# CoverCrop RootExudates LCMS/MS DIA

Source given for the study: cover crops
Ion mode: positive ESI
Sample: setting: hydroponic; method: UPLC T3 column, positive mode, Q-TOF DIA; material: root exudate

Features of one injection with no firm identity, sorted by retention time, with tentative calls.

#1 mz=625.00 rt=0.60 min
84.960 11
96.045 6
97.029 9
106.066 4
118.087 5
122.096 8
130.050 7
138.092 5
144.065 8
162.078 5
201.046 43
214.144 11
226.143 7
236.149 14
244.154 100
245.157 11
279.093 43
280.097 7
Likely inorganic or metal-containing ion. A better scan would help confirm this.

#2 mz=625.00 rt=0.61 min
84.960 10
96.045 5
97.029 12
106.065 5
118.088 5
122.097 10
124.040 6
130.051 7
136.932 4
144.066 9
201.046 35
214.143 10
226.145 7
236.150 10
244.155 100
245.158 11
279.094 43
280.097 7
Likely inorganic or metal-containing ion. A better scan would help confirm this.

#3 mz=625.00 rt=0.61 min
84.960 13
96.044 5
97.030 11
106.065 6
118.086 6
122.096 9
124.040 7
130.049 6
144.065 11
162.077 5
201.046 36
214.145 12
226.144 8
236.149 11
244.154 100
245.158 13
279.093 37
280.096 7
Likely inorganic or metal-containing ion. A better scan would help confirm this.

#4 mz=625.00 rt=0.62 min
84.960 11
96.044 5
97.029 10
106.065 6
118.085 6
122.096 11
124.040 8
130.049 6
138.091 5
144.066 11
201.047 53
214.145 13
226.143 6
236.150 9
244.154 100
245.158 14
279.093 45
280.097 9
Likely inorganic or metal-containing ion. A better scan would help confirm this.

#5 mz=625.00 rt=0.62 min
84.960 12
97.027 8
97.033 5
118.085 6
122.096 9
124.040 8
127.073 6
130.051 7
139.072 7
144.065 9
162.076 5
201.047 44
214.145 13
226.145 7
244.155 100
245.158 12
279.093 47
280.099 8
Likely inorganic or metal-containing ion. A better scan would help confirm this.

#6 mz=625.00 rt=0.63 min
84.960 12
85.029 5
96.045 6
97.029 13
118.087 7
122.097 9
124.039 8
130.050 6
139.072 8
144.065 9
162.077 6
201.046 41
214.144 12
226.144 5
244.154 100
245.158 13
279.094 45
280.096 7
Likely inorganic or metal-containing ion. A better scan would help confirm this.

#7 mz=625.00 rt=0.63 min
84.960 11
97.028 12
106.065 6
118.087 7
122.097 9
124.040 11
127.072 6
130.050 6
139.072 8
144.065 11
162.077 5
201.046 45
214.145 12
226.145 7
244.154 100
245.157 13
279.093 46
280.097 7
Likely inorganic or metal-containing ion. A better scan would help confirm this.

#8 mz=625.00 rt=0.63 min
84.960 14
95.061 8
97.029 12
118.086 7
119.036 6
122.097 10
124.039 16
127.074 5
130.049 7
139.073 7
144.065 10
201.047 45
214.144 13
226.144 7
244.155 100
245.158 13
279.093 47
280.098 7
Likely inorganic or metal-containing ion. A better scan would help confirm this.

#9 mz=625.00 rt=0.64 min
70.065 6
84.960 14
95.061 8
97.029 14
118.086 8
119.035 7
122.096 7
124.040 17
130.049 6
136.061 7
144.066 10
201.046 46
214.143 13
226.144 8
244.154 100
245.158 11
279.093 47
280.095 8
Likely inorganic or metal-containing ion. A better scan would help confirm this.

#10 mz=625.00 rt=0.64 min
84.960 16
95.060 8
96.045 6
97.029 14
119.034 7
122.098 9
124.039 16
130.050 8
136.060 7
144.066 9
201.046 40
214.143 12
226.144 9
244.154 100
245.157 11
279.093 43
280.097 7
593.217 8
Likely inorganic or metal-containing ion. A better scan would help confirm this.

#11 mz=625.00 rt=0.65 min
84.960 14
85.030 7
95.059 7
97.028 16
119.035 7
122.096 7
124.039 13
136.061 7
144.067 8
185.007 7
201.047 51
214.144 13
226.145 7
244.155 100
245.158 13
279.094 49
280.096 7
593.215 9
Likely inorganic or metal-containing ion. A better scan would help confirm this.

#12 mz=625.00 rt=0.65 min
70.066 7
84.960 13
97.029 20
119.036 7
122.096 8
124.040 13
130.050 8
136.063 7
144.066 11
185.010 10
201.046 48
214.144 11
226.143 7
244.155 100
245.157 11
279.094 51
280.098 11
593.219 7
Likely inorganic or metal-containing ion. A better scan would help confirm this.

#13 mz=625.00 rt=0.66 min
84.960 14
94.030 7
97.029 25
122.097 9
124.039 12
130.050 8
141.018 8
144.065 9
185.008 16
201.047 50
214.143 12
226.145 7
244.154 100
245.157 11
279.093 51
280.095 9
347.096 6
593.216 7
Likely inorganic or metal-containing ion. A better scan would help confirm this.

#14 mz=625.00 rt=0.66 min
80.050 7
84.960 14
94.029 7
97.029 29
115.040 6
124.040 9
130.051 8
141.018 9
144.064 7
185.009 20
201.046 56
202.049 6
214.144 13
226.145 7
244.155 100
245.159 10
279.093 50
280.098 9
Likely inorganic or metal-containing ion. A better scan would help confirm this.

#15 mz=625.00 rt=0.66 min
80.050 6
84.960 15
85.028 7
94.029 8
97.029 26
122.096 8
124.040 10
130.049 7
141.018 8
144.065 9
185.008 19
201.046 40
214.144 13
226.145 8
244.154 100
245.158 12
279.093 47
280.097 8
Likely inorganic or metal-containing ion. A better scan would help confirm this.

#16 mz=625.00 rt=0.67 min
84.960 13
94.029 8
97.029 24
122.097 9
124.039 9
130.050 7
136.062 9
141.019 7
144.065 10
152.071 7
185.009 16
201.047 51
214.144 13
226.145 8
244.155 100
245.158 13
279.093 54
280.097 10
Likely inorganic or metal-containing ion. A better scan would help confirm this.

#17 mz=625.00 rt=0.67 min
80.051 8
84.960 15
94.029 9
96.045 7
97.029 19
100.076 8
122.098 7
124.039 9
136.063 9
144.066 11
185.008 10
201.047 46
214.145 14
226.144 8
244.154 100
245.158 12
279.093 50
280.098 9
Likely inorganic or metal-containing ion. A better scan would help confirm this.

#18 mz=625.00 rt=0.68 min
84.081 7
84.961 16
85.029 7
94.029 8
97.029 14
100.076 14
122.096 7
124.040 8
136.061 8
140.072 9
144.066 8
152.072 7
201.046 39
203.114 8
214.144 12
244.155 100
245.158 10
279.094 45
Likely inorganic or metal-containing ion. A better scan would help confirm this.

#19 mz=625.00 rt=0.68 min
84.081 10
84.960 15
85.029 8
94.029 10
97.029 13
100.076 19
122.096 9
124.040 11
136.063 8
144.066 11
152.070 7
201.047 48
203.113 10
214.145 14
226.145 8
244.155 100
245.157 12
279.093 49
Likely inorganic or metal-containing ion. A better scan would help confirm this.

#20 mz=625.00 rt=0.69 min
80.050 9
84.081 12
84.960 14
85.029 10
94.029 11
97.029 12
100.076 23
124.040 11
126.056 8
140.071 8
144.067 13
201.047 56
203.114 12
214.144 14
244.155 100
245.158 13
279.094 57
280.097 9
Likely inorganic or metal-containing ion. A better scan would help confirm this.

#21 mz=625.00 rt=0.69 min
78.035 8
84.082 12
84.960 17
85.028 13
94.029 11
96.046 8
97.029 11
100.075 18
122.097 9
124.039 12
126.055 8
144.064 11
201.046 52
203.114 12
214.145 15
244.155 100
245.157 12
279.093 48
Likely inorganic or metal-containing ion. A better scan would help confirm this.

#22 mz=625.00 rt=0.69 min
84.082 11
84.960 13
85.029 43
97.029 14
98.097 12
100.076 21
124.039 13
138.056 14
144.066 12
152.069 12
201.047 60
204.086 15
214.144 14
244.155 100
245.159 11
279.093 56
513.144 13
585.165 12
Likely inorganic or metal-containing ion. A better scan would help confirm this.

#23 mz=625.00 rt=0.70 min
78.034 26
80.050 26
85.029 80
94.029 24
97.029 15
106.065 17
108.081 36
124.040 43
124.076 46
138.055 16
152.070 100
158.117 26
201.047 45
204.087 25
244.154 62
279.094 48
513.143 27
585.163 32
Likely inorganic or metal-containing ion. A better scan would help confirm this.

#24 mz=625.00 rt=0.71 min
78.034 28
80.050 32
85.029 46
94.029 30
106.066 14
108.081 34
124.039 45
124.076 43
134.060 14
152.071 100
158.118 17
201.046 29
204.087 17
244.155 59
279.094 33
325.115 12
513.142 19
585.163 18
Likely inorganic or metal-containing ion. A better scan would help confirm this.

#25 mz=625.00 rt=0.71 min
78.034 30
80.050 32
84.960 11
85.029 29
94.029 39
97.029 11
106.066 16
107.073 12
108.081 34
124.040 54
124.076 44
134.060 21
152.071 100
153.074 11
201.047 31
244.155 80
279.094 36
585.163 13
Likely inorganic or metal-containing ion. A better scan would help confirm this.
